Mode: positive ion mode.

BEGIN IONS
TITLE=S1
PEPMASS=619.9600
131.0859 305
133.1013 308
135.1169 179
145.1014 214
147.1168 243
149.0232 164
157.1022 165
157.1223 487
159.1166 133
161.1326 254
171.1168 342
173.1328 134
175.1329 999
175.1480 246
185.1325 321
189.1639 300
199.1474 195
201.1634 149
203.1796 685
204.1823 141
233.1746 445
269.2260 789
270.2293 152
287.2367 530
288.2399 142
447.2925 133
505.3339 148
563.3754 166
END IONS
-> Fragments with one fitting formula: 161.1326 C12H17+, 145.1014 C11H13+, 131.0859 C10H11+. Formula: undetermined. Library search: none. Retention 62.4 min.

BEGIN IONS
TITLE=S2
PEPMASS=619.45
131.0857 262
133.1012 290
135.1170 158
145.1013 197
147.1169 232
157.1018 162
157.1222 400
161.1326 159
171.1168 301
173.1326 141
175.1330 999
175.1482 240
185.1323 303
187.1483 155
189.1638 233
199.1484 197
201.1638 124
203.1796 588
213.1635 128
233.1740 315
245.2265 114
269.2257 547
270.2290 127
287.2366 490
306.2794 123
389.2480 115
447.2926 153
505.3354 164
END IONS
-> Fragments with one fitting formula: 147.1169 C11H15+, 145.1013 C11H13+, 131.0857 C10H11+. Formula: undetermined. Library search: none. Retention 62.4 min.

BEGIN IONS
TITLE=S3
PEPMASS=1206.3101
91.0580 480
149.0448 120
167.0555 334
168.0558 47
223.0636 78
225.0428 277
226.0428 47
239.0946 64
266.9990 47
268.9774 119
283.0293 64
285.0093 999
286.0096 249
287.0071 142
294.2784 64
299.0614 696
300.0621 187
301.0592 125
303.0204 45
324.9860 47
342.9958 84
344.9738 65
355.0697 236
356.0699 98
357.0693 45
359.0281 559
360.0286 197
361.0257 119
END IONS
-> Likely siloxane background ion. Retention 62.4 min.

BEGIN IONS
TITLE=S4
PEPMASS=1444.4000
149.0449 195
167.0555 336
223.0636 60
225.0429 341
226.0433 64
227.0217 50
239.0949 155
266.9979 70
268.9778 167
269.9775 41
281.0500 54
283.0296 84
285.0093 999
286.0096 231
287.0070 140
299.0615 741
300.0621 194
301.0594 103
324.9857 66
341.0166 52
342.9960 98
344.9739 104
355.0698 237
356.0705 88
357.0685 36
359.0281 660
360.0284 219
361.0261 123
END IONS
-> Likely siloxane background ion. Retention 62.4 min.

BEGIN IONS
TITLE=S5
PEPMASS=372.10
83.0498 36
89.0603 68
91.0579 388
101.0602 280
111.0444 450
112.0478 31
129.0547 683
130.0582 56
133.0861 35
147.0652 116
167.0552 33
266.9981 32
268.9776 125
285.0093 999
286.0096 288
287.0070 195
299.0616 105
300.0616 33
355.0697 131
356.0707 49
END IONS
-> Fragments with one fitting formula: 111.0444 C6H7O2+, 101.0602 C5H9O2+, 89.0603 C4H9O2+. Formula: undetermined. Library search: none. Retention 62.4 min.

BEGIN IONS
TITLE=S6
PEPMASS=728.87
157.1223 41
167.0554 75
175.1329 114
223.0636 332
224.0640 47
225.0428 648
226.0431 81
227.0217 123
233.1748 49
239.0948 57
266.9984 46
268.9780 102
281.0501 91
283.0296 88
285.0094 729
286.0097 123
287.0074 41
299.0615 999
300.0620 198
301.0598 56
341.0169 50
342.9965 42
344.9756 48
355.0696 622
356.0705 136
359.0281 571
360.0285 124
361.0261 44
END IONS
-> Likely siloxane background ion. Retention 62.4 min.

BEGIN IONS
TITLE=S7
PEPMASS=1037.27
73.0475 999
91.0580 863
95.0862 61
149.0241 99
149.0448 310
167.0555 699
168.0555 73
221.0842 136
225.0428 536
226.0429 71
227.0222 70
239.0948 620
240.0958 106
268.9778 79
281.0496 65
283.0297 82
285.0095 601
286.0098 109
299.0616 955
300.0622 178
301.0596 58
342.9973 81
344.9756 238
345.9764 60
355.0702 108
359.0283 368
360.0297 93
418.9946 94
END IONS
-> Likely siloxane background ion. Retention 62.4 min.

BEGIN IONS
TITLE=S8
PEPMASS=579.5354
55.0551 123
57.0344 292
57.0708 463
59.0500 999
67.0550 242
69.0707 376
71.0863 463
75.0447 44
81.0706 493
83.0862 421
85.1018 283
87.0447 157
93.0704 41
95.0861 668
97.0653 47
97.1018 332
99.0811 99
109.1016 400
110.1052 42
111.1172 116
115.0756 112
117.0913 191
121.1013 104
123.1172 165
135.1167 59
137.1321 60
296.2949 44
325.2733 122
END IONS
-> Fragments with one fitting formula: 95.0861 C7H11+, 81.0706 C6H9+, 71.0863 C5H11+. Formula: undetermined. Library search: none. Retention 62.4 min.

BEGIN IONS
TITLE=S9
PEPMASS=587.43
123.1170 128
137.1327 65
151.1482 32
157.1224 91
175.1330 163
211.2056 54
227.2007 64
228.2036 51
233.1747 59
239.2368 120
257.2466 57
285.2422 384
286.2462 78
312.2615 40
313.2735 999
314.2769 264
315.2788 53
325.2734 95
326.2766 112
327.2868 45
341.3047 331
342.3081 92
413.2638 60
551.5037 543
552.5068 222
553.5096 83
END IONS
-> Fragments with one fitting formula: 137.1327 C10H17+, 123.1170 C9H15+. Formula: undetermined. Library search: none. Retention 62.4 min.

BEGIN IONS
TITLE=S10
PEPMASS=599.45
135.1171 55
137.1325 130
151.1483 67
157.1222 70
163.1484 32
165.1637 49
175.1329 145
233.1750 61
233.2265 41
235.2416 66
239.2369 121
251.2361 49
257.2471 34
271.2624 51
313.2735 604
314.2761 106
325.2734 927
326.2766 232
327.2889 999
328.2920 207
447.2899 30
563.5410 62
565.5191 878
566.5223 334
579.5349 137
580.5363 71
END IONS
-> Fragments with one fitting formula: 151.1483 C11H19+, 137.1325 C10H17+, 135.1171 C10H15+. Formula: undetermined. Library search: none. Retention 62.4 min.

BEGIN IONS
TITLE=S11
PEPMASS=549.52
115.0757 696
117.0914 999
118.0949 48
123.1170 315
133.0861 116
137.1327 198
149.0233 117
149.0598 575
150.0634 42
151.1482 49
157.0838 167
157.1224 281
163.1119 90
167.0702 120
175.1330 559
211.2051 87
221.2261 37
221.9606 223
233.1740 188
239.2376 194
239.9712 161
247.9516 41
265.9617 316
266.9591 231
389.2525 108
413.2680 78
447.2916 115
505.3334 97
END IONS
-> Fragments with one fitting formula: 123.1170 C9H15+, 117.0914 C6H13O2+, 115.0757 C6H11O2+. Formula: undetermined. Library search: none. Retention 62.5 min.

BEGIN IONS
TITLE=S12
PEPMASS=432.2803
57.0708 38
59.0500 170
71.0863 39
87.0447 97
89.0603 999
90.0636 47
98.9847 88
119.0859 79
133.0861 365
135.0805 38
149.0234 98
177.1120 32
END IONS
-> Fragments with one fitting formula: 89.0603 C4H9O2+, 87.0447 C4H7O2+, 59.0500 C3H7O+. Often a marker: 89.0603 (polyethylene glycol unit); isomers are possible. Formula: undetermined. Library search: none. Retention 62.5 min.

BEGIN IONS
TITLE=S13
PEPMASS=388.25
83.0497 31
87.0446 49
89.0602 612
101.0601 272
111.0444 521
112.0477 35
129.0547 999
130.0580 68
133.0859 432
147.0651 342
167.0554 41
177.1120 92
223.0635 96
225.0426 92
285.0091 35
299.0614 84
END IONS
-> Fragments with one fitting formula: 111.0444 C6H7O2+, 101.0601 C5H9O2+, 89.0602 C4H9O2+. Often a marker: 89.0602 (polyethylene glycol unit); isomers are possible. Formula: undetermined. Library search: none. Retention 62.5 min.

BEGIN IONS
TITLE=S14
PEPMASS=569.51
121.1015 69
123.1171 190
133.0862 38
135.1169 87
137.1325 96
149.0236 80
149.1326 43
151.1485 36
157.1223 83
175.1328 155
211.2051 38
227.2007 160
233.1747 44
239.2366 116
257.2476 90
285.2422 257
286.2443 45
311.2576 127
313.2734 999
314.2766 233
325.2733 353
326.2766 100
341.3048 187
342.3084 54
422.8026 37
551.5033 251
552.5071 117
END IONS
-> Fragments with one fitting formula: 137.1325 C10H17+, 135.1169 C10H15+, 123.1171 C9H15+. Formula: undetermined. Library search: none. Retention 62.5 min.

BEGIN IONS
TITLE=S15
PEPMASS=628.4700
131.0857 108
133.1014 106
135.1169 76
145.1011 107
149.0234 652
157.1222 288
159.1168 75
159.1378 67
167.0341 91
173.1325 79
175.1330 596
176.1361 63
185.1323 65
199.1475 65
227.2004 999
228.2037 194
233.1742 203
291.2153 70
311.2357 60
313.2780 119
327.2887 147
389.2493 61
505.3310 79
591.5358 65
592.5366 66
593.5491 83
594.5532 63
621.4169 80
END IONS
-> Fragments with one fitting formula: 135.1169 C10H15+, 131.0857 C10H11+. Formula: undetermined. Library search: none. Retention 62.5 min.

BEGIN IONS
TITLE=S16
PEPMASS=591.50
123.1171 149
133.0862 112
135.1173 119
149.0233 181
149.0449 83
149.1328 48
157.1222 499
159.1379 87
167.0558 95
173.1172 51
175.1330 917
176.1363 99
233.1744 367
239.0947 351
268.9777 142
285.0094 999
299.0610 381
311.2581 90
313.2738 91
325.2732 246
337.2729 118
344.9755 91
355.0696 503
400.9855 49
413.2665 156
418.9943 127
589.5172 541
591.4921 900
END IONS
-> Fragments with one fitting formula: 135.1173 C10H15+, 123.1171 C9H15+. Formula: undetermined. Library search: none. Retention 62.5 min.

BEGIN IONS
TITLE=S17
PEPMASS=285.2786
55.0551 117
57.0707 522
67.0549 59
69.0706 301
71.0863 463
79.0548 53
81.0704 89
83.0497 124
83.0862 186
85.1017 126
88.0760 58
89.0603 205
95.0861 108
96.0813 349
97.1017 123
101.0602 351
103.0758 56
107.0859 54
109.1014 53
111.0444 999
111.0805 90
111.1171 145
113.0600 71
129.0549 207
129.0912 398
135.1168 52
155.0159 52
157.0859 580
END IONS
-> Fragments with one fitting formula: 129.0912 C7H13O2+, 101.0602 C5H9O2+, 71.0863 C5H11+. Formula: undetermined. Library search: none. Retention 62.5 min.

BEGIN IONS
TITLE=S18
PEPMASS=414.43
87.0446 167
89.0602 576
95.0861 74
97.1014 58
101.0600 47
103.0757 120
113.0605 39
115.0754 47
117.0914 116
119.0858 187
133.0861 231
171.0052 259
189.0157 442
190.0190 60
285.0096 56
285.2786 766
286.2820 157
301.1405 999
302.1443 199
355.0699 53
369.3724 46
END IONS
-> Fragments with one fitting formula: 119.0858 C9H11+, 89.0602 C4H9O2+, 87.0446 C4H7O2+. Often a marker: 89.0602 (polyethylene glycol unit); isomers are possible. Formula: undetermined. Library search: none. Retention 62.5 min.

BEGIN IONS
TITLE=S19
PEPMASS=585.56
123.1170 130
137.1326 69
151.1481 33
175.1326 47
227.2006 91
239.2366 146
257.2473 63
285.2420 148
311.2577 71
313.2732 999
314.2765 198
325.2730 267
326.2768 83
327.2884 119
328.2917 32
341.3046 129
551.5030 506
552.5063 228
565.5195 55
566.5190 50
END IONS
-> Fragments with one fitting formula: 137.1326 C10H17+, 123.1170 C9H15+. Formula: undetermined. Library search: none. Retention 62.5 min.

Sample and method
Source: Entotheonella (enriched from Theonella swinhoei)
Instrument: Q Exactive
Study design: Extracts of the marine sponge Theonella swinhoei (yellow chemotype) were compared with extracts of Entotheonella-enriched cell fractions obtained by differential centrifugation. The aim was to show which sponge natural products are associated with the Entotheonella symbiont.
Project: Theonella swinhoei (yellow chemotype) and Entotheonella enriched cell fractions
